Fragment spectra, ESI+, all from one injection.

Scan(spectrum_id="S1", prec_mz=824.3921, charge="1+", peaks={155.070: (100, "C8H11O3+"), 83.049: (26, "C5H7O+"), 169.086: (16, "C9H13O3+"), 87.044: (14, "C4H7O2+"), 259.118: (12, "C12H19O6+"), 241.107: (11, "C12H17O5+"), 173.081: (10, "C8H13O4+"), 345.155: (8, "C16H25O8+"), 101.060: (6, "C5H9O2+"), 255.123: (5, "C13H19O5+"), 273.134: 3, 191.091: 3, 277.128: 3, 327.144: 2, 363.165: 2, 359.170: 2, 187.097: 2, 431.194: 2, 632.980: 1, 341.160: 1, 449.196: 1, 121.102: 1, 602.204: 1, 159.064: 1, 694.485: 1, 131.931: 1, 286.199: 1, 427.198: 1})
Annotation: Ion C37H62NO19+, likely [M+NH4]+ of C37H58O19; structure open. Retention time: 590 s.
Possible structures for C37H58O19 [M+NH4]+ (probability): 0.11 COC(=O)CC(C)OC(=O)CC(C)OC(=O)CC(C)OC(=O)CC(C)OC(=O)CC(C)OC(=O)CC(C)OC(=O)CC(C)OC(=O)CC(C)OC(=O)CC(C)O (in silico); 0.89 not listed

Scan(spectrum_id="S2", prec_mz=896.4136, charge="1+", peaks={155.070: (100, "C8H11O3+"), 241.107: (19, "C12H17O5+"), 259.118: (14, "C12H19O6+"), 87.044: (11, "C4H7O2+"), 345.155: (11, "C16H25O8+"), 173.081: (9, "C8H13O4+"), 431.191: (4, "C20H31O10+"), 327.143: 3, 191.091: 3, 277.128: 3, 363.166: 2, 105.055: 1})
Annotation: [M+NH4]+ of C40H62O21, probably CC(O)CC(=O)OC(C)CC(=O)OC(C)CC(=O)OC(C)CC(=O)OC(C)CC(=O)OC(C)CC(=O)OC(C)CC(=O)OC(C)CC(=O)OC(C)CC(=O)OC(C)CC(=O)O. Class: Carboxylic acids and derivatives. Retention time: 591 s.
Possible structures for C40H62O21 [M+NH4]+ (probability): 0.71 CC(O)CC(=O)OC(C)CC(=O)OC(C)CC(=O)OC(C)CC(=O)OC(C)CC(=O)OC(C)CC(=O)OC(C)CC(=O)OC(C)CC(=O)OC(C)CC(=O)OC(C)CC(=O)O; 0.29 not listed

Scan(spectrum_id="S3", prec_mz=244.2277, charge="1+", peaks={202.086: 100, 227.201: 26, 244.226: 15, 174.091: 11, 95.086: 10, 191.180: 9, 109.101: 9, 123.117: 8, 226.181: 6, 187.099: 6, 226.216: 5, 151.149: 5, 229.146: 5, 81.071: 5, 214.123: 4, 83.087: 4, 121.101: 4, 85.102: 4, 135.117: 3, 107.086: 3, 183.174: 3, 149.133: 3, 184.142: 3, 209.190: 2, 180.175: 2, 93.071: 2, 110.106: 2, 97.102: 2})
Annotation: Ion formula C14H30NO2+; adduct and structure open. A better scan would help confirm this. Retention time: 591 s.

Scan(spectrum_id="S4", prec_mz=732.5481, charge="1+", peaks={117.091: (100, "C6H13O2+"), 175.133: (41, "C9H19O3+"), 115.075: (22, "C6H11O2+"), 233.175: (16, "C12H25O4+"), 99.080: (8, "C6H11O+"), 101.096: (5, "C6H13O+"), 157.123: (4, "C9H17O2+"), 97.065: 4, 87.044: 3, 291.217: 3, 159.138: 2, 447.349: 2, 118.086: 1, 173.118: 1, 349.260: 1, 93.070: 1, 81.070: 1, 111.081: 1})
Annotation: [M+NH4]+ of C36H74O13, probably PPG (12), CC(O)COC(C)COC(C)COC(C)COC(C)COC(C)COC(C)COC(C)COC(C)COC(C)COC(C)COC(C)CO. Retention time: 592 s.
Possible structures for C36H74O13 [M+NH4]+ (probability): 0.89 PPG (12), CC(O)COC(C)COC(C)COC(C)COC(C)COC(C)COC(C)COC(C)COC(C)COC(C)COC(C)COC(C)CO; 0.11 not listed

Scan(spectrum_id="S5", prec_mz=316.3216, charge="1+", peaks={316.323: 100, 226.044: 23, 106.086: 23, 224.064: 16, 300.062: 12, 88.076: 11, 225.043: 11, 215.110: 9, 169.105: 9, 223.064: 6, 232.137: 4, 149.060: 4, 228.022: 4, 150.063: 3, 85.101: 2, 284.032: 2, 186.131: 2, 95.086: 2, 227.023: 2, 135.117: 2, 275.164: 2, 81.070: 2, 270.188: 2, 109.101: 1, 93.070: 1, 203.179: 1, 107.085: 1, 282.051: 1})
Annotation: Ion formula C19H42NO2+; adduct and structure open. Retention time: 596 s.

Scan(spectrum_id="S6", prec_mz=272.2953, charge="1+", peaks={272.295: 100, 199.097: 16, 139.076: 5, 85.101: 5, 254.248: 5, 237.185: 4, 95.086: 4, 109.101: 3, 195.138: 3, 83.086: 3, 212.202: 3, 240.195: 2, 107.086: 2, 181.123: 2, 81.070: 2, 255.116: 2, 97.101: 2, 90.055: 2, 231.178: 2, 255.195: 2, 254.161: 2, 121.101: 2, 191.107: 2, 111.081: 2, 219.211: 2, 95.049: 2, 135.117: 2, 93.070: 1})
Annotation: Ion formula C17H38NO+; adduct and structure open. A better scan would help confirm this. Retention time: 597 s.

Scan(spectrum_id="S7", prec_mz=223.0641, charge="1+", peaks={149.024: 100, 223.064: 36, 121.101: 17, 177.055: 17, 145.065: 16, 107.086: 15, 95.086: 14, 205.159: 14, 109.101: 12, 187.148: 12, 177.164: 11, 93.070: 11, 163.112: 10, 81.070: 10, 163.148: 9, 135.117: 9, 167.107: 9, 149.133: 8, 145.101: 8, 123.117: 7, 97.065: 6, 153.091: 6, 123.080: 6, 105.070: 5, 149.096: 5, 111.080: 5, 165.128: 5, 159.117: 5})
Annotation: Fragments with one fitting formula: 111.080 C7H11O+, 107.086 C8H11+, 105.070 C8H9+, 97.065 C6H9O+, 95.086 C7H11+, 93.070 C7H9+, 81.070 C6H9+. Retention time: 598 s.

Scan(spectrum_id="S8", prec_mz=910.4289, charge="1+", peaks={155.070: (100, "C8H11O3+"), 83.049: (30, "C5H7O+"), 241.107: (14, "C12H17O5+"), 169.086: (14, "C9H13O3+"), 259.118: (13, "C12H19O6+"), 87.044: (12, "C4H7O2+"), 173.081: (11, "C8H13O4+"), 345.155: (9, "C16H25O8+"), 255.122: (5, "C13H19O5+"), 101.060: (5, "C5H9O2+"), 359.171: (4, "C17H27O8+"), 277.129: 4, 273.134: 3, 327.144: 3, 363.165: 2, 105.055: 2, 431.192: 2, 191.092: 2, 341.160: 2, 187.096: 2, 595.239: 1, 205.108: 1})
Annotation: Tentative composition C41H68NO21+. Retention time: 598 s.

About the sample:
Source given for the study: environmental samples
MS platform: Q Exactive
Preparation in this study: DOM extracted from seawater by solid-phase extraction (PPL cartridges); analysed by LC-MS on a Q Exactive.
Sample: method: Q Exactive LC-MS; extract: solid-phase extraction (PPL); material: coral reef seawater dissolved organic matter; setting: coral reef
Dataset: DOM - Curacao Coral Reef
